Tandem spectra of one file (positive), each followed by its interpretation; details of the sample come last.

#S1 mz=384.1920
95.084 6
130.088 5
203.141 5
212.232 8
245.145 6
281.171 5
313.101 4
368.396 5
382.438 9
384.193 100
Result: Ion formula probably C24H27NNaO2+. This ion alone may not settle the call. RT 7.2 min.

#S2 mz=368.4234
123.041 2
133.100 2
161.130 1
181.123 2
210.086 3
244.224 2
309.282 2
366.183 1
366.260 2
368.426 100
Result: Ion formula probably C25H54N+. A better scan would help confirm this. RT 7.6 min.

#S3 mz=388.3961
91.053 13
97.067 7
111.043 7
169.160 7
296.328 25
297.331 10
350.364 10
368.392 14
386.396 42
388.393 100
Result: Ion formula C27H50N+; adduct and structure open. A better scan would help confirm this. RT 7.1 min.

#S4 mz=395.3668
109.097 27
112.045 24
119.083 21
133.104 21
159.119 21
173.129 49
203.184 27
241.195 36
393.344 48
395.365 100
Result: Ion formula probably C29H47+. Some main peaks are unassigned, so the spectrum may be mixed. RT 7.8 min.

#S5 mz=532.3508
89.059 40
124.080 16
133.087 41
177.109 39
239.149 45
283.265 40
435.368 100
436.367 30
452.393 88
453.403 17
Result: Ion formula probably C24H54NO9S+. A better scan would help confirm this. RT 6.8 min.
Peaks:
89.059 C4H9O2+
239.149 C10H23O6+
435.368 C24H51O6+ loss of H3NO3S

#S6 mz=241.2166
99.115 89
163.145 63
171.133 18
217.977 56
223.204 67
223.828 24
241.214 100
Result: Ion formula C15H29O2+; adduct and structure open. RT 6.8 min.

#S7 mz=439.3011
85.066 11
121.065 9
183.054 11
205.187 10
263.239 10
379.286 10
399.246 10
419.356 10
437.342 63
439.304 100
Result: No confident formula. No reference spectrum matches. RT 7.9 min.

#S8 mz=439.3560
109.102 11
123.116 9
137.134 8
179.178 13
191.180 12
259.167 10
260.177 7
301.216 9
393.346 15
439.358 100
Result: Ion formula C30H47O2+; adduct and structure open. RT 7.8 min.

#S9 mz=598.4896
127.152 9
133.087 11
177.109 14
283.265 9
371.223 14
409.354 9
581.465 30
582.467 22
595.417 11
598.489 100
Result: Ion formula probably C31H68NO9+. A better scan would help confirm this. RT 7.5 min.

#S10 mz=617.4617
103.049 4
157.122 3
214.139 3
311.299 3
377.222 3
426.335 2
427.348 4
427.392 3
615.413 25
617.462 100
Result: Ion formula probably C32H66NaO9+. This ion alone may not settle the call. RT 7.8 min.

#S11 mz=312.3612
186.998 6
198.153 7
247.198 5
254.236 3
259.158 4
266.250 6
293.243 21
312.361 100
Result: Ion formula probably C21H46N+. A better scan would help confirm this. RT 6.7 min.

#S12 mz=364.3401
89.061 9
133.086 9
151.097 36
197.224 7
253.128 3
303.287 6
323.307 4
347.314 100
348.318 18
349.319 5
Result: Likely formula C20H42O4 ([M+NH4]+, ion C20H46NO4+). A better scan would help confirm this. RT 7.3 min.
Ranked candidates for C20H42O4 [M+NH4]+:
0.36 2-[2-(2-tetradecoxyethoxy)ethoxy]ethanol, CCCCCCCCCCCCCCOCCOCCOCCO
0.03 CC(C)CCCCCCCCCCCOCCOCCOCCO (in silico)
0.61 something else
Peaks:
151.097 C6H15O4+
303.287 C18H39O3+ loss of C2H7NO
347.314 C20H43O4+ loss of NH3

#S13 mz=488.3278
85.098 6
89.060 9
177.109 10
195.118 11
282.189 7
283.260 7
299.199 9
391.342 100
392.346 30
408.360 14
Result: [M+NH4]+ of C22H46O8S; a weak lead is CCCCCCCCCCCCCCOCCOCCOCCOCCOS(=O)(=O)O or something close to it. RT 6.8 min.
Ranked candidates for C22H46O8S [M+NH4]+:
0.58 CCCCCCCCCCCCCCOCCOCCOCCOCCOS(=O)(=O)O
0.42 something else
Peaks:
89.060 C4H9O2+
195.118 C12H19S+
282.189 C12H28NO6+
391.342 C22H47O5+ loss of H3NO3S

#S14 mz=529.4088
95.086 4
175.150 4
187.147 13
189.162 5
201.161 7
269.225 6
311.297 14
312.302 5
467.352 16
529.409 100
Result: Ion formula C28H58NaO7+; adduct and structure open. This ion alone may not settle the call. RT 7.8 min.

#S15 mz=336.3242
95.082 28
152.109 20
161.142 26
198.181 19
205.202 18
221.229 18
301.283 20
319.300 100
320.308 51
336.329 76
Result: Ranked ion formulas (unconfirmed): C22H42NO+ (score 0.63, explains 32%). If right, neutral C22H41NO, [M+H]+. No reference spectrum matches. RT 6.8 min.

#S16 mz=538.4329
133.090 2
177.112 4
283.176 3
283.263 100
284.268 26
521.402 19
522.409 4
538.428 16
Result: [M+NH4]+ of C28H56O8; probably CCCCCCCCCCCCCCCC(=O)OCCOCCOCCOCCOCCOCCO or a near isomer. Likely class: Fatty Acyls. RT 7.5 min.
Ranked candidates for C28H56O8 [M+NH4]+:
0.70 CCCCCCCCCCCCCCCC(=O)OCCOCCOCCOCCOCCOCCO
0.30 something else
Peaks:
283.263 C18H35O2+
521.402 C28H57O8+ loss of NH3
538.428 C28H60NO8+ precursor

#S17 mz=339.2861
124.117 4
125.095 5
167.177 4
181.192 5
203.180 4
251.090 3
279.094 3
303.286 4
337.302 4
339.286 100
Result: Ion formula probably C21H39O3+. A better scan would help confirm this. RT 7.6 min.

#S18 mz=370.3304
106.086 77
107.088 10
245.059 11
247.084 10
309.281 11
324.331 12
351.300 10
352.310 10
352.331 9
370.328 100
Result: Ion formula C22H44NO3+; adduct and structure open. RT 6.8 min.

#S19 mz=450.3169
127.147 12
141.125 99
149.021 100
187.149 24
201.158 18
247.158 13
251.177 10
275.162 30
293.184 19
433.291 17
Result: Mass differences fit NH3 to 433.291. Low-mass fragments fit 127.147 C9H19+. No confident formula. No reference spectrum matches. RT 7.7 min.

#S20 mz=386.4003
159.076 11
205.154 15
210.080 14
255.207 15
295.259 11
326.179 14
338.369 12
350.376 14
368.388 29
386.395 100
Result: Ion formula probably C24H52NO2+. RT 7.0 min.

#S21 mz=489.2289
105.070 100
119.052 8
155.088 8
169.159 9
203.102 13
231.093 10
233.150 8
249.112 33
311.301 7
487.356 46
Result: Ion formula probably C30H33O6+. This ion alone may not settle the call. RT 6.9 min.
Peaks:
105.070 C8H9+
169.159 C11H21O+
249.112 C14H17O4+

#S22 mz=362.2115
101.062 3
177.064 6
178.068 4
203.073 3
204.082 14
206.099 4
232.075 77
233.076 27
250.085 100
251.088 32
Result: Likely formula C24H27NO2 ([M+H]+, ion C24H28NO2+). Likely class: Benzene and substituted derivatives. A better scan would help confirm this. RT 7.2 min.
Ranked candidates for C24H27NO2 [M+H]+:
0.31 Octocrylene, CCCCC(CC)COC(=O)C(C#N)=C(c1ccccc1)c1ccccc1
0.03 octan-2-yl 2-cyano-3,3-diphenylprop-2-enoate, CCCCCCC(C)OC(=O)C(C#N)=C(c1ccccc1)c1ccccc1
0.66 something else
Peaks:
232.075 C16H10NO+ loss of C8H18O
250.085 C16H12NO2+ loss of C8H16

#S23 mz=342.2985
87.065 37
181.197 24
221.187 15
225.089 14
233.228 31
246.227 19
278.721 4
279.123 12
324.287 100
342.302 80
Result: Ion formula probably C20H40NO3+. A better scan would help confirm this. RT 7.0 min.

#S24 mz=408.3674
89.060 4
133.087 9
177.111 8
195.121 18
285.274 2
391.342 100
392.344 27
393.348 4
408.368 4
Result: [M+NH4]+ of C22H46O5; a weak lead is 2-[2-[2-(2-tetradecoxyethoxy)ethoxy]ethoxy]ethanol, CCCCCCCCCCCCCCOCCOCCOCCOCCO or something close to it. RT 7.3 min.
Ranked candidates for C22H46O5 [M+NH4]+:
0.61 2-[2-[2-(2-tetradecoxyethoxy)ethoxy]ethoxy]ethanol, CCCCCCCCCCCCCCOCCOCCOCCOCCO
0.39 something else
Peaks:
195.121 C8H19O5+
391.342 C22H47O5+ loss of NH3
408.368 C22H50NO5+ precursor

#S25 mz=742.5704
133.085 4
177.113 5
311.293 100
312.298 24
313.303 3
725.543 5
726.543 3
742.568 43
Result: [M+NH4]+ of C38H76O12; a weak lead is CCCCCCCCCCCCCCCCCC(=O)OCCOCCOCCOCCOCCOCCOCCOCCOCCOCCO or something close to it. RT 7.9 min.
Ranked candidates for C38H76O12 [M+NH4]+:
0.68 CCCCCCCCCCCCCCCCCC(=O)OCCOCCOCCOCCOCCOCCOCCOCCOCCOCCO
0.32 something else
Peaks:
177.113 C8H17O4+
311.293 C20H39O2+
725.543 C38H77O12+ loss of NH3
742.568 C38H80NO12+ precursor

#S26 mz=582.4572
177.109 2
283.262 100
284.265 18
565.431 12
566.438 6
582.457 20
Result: [M+NH4]+ of C30H60O9; probably CCCCCCCCCCCCCCCC(=O)OCCOCCOCCOCCOCCOCCOCCO or a near isomer. Likely class: Fatty Acyls. RT 7.5 min.
Ranked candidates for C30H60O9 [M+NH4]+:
0.75 CCCCCCCCCCCCCCCC(=O)OCCOCCOCCOCCOCCOCCOCCO
0.25 something else
Peaks:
283.262 C18H35O2+
565.431 C30H61O9+ loss of NH3
582.457 C30H64NO9+ precursor

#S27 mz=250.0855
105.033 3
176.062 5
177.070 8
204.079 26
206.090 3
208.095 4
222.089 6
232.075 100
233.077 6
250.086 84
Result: [M+H]+ of C16H11NO2; best candidate, uncertain: 2-Cyano-3,3-diphenylacrylic acid, N#CC(C(=O)O)=C(c1ccccc1)c1ccccc1. RT 7.2 min.
Ranked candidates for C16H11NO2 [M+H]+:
0.66 2-Cyano-3,3-diphenylacrylic acid, N#CC(C(=O)O)=C(c1ccccc1)c1ccccc1
0.34 something else
Peaks:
177.070 C14H9+ loss of C2H3NO2
204.079 C15H10N+ loss of CH2O2
222.089 C15H12NO+ loss of CO
232.075 C16H10NO+ loss of H2O
250.086 C16H12NO2+ precursor

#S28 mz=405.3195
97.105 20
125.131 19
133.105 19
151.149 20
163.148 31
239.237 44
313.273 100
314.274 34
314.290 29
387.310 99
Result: Likely formula C22H44O6 ([M+H]+, ion C22H45O6+). Likely class: Glycerolipids. RT 6.8 min.
Ranked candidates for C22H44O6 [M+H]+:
0.44 [3-(2,3-dihydroxypropoxy)-2-hydroxypropyl] hexadecanoate, CCCCCCCCCCCCCCCC(=O)OCC(O)COCC(O)CO
0.09 [2-(2,3-dihydroxypropoxy)-3-hydroxypropyl] hexadecanoate, CCCCCCCCCCCCCCCC(=O)OCC(CO)OCC(O)CO
0.07 CC(C)CCCCCCCCCCCCC(=O)OCC(O)COCC(O)CO
0.40 something else
Peaks:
151.149 C11H19+
163.148 C12H19+
239.237 C16H31O+ loss of C6H14O5
313.273 C19H37O3+ loss of C3H8O3
387.310 C22H43O5+ loss of H2O

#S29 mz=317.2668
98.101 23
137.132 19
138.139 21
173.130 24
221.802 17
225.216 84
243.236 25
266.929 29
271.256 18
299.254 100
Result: Likely formula C18H36O4 ([M+H]+, ion C18H37O4+). Some main peaks are unassigned, so the spectrum may be mixed. RT 6.8 min.

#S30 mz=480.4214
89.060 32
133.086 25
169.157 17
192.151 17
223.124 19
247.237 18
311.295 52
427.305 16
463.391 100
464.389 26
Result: Ion formula probably C26H58NO6+. A better scan would help confirm this. RT 7.9 min.

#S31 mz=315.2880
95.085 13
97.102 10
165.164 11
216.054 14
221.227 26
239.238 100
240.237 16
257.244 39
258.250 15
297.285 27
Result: Likely formula C19H38O3 ([M+H]+, ion C19H39O3+). RT 7.8 min.

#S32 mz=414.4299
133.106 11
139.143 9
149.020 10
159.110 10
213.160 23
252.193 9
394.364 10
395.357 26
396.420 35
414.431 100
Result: Ion formula probably C26H56NO2+. RT 7.5 min.

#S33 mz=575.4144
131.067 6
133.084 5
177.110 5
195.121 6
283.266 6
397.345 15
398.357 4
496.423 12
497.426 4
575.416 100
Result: Ion formula probably C29H60NaO9+. This ion alone may not settle the call. RT 6.9 min.

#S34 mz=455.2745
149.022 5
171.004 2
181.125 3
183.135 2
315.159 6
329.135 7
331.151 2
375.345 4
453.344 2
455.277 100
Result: Ion formula probably C26H40NaO5+. This ion alone may not settle the call. RT 7.6 min.

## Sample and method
Organism or sample type: Homo sapiens
Mass spectrometer: maXis
Preparation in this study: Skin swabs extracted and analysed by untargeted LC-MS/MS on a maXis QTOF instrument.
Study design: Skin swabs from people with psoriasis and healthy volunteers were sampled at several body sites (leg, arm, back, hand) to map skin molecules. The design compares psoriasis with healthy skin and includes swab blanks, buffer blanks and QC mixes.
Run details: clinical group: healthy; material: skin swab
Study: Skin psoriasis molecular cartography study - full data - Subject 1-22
